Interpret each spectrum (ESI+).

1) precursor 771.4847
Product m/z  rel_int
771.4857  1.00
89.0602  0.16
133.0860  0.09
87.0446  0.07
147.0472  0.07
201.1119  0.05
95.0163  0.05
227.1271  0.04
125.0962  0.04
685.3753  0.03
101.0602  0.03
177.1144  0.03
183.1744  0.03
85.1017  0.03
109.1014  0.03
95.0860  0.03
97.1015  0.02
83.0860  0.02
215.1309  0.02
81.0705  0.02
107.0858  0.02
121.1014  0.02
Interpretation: Tentatively CCCCCCCCCc1ccc(OCCOCCOCCOCCOCCOCCOCCOCCOCCOCCOCCOCCO)cc1 or a related isomer (C39H72O13, [M+Na]+). Another ion of the same compound would help confirm this. Elutes at 325 s.
Peaks: m/z 81.0705 C6H9+; m/z 83.0860 C6H11+; m/z 85.1017 C6H13+; m/z 87.0446 C4H7O2+; m/z 89.0602 C4H9O2+; m/z 95.0860 C7H11+; m/z 97.1015 C7H13+; m/z 101.0602 C5H9O2+; m/z 107.0858 C8H11+; m/z 109.1014 C8H13+; m/z 121.1014 C9H13+; m/z 125.0962 C8H13O+; m/z 183.1744 C12H23O+; m/z 201.1119 C10H17O4+; m/z 685.3753 C33H58NaO13+ (loss of C6H14); m/z 771.4857 C39H72NaO13+ precursor

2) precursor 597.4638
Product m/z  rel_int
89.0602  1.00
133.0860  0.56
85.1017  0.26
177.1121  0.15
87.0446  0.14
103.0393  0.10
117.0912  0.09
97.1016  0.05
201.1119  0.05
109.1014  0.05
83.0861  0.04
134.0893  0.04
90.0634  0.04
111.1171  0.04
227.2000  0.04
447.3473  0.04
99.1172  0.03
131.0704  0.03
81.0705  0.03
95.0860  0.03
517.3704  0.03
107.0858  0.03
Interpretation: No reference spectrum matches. No formula scored well. Small ions: 117.0912 C6H13O2+, 103.0393 C4H7O3+, 89.0602 C4H9O2+, 87.0446 C4H7O2+, 85.1017 C6H13+. Possible markers: 89.0602 (polyethylene glycol unit). Elutes at 331 s.

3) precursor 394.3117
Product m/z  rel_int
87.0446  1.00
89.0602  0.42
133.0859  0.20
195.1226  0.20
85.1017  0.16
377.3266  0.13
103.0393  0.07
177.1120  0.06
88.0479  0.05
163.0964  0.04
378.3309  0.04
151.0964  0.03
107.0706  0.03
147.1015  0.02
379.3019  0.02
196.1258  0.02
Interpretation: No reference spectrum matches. No formula scored well. Small ions: 103.0393 C4H7O3+, 89.0602 C4H9O2+, 87.0446 C4H7O2+, 85.1017 C6H13+. Possible markers: 89.0602 (polyethylene glycol unit). Elutes at 333 s.

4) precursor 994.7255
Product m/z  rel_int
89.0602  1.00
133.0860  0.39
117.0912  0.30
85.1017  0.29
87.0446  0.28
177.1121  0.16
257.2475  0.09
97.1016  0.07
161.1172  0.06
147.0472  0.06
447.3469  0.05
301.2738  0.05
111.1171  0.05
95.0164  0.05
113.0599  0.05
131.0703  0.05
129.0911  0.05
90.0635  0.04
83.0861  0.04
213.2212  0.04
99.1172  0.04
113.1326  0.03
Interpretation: C49H104NO18+; most likely C49H100O18 as [M+NH4]+. No structure assigned. Elutes at 339 s.
Ranked candidates for C49H100O18 [M+NH4]+: CCCCCCCCCCCCCCCOCCOCCOCCOCCOCCOCCOCCOCCOCCOCCOCCOCCOCCOCCOCCOCCOCCO 0.44; other 0.56
Peaks: m/z 85.1017 C6H13+; m/z 87.0446 C4H7O2+; m/z 89.0602 C4H9O2+; m/z 97.1016 C7H13+; m/z 111.1171 C8H15+; m/z 113.0599 C6H9O2+; m/z 117.0912 C6H13O2+; m/z 129.0911 C7H13O2+; m/z 131.0703 C6H11O3+; m/z 161.1172 C8H17O3+; m/z 177.1121 C8H17O4+; m/z 257.2475 C16H33O2+; m/z 301.2738 C18H37O3+; m/z 447.3469 C28H47O4+

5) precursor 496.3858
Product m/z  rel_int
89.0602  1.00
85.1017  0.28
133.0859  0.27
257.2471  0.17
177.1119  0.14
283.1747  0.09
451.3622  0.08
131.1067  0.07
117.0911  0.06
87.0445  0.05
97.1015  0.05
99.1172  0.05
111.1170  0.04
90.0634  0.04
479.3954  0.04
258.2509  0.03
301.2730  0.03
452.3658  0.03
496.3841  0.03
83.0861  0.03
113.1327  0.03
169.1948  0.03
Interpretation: C25H54NO8+; most likely C25H50O8 as [M+NH4]+. No structure assigned. Likely class: Carboxylic acids and derivatives. Elutes at 342 s.
Ranked candidates for C25H50O8 [M+NH4]+: CCCCCCCCCCCCOCCOCCOCCOCCOCCOCCOC=O (in silico) 0.16; other 0.84
Peaks: m/z 85.1017 C6H13+; m/z 87.0445 C4H7O2+; m/z 89.0602 C4H9O2+; m/z 97.1015 C7H13+; m/z 99.1172 C7H15+; m/z 111.1170 C8H15+; m/z 117.0911 C6H13O2+; m/z 131.1067 C7H15O2+; m/z 177.1119 C8H17O4+; m/z 257.2471 C16H33O2+; m/z 283.1747 C12H27O7+; m/z 451.3622 C24H51O7+ (loss of CH3NO); m/z 496.3841 C25H54NO8+ precursor

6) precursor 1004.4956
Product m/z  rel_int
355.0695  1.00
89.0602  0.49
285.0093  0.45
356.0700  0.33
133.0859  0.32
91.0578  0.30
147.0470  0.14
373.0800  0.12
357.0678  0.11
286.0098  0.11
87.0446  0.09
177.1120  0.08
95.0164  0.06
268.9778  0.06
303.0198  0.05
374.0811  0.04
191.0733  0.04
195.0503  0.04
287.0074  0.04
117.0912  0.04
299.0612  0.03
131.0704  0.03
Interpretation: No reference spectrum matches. No formula scored well. Small ions: 89.0602 C4H9O2+, 87.0446 C4H7O2+. Possible markers: 89.0602 (polyethylene glycol unit). Elutes at 345 s.

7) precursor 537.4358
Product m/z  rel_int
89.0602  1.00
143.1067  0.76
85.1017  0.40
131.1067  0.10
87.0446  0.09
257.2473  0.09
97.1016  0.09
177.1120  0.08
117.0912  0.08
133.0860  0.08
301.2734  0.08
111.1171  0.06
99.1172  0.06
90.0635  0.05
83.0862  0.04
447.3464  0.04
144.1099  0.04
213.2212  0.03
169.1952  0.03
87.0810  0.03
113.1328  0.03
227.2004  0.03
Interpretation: C29H61O8+; most likely C29H60O8 as [M+H]+. No structure assigned. Elutes at 348 s.
Ranked candidates for C29H60O8 [M+H]+: CCCCCCCCCCCCOCCOCCOCCOCCOCCOCCOCCOC(C)C 0.11; CCCCCCCCCCCCOCCOCCOCCOCCOCCCCCOCCOCCO 0.10; CCCCCCCCCCCCOCC(C)OCC(C)OCC(C)OCCOCCOCCOCCO 0.04; other 0.75
Peaks: m/z 83.0862 C6H11+; m/z 85.1017 C6H13+; m/z 87.0446 C4H7O2+; m/z 97.1016 C7H13+; m/z 99.1172 C7H15+; m/z 111.1171 C8H15+; m/z 117.0912 C6H13O2+; m/z 131.1067 C7H15O2+; m/z 143.1067 C8H15O2+; m/z 257.2473 C16H33O2+; m/z 301.2734 C18H37O3+

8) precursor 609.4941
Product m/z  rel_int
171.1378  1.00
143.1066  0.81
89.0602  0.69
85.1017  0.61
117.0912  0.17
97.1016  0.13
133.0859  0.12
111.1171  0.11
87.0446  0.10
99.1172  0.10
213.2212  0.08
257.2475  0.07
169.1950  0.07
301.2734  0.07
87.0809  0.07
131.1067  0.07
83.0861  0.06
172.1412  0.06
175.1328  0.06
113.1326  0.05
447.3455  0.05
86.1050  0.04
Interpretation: Best ion formula, uncertain: C33H69O9+. Another ion of the same compound would help confirm this. Elutes at 359 s.
Peaks: m/z 83.0861 C6H11+; m/z 85.1017 C6H13+; m/z 87.0446 C4H7O2+; m/z 87.0809 C5H11O+; m/z 97.1016 C7H13+; m/z 99.1172 C7H15+; m/z 111.1171 C8H15+; m/z 113.1326 C8H17+; m/z 117.0912 C6H13O2+; m/z 131.1067 C7H15O2+; m/z 143.1066 C8H15O2+; m/z 169.1950 C12H25+; m/z 171.1378 C10H19O2+; m/z 175.1328 C9H19O3+; m/z 213.2212 C14H29O+; m/z 257.2475 C16H33O2+; m/z 301.2734 C18H37O3+

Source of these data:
Source given for the study: environmental samples
Acquired on: Q-Exactive
Preparation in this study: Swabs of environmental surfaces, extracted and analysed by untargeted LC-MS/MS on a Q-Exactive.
Material: environmental swab
Setting: human habitat
Dataset: MS Human Habitat Group 2
Accession: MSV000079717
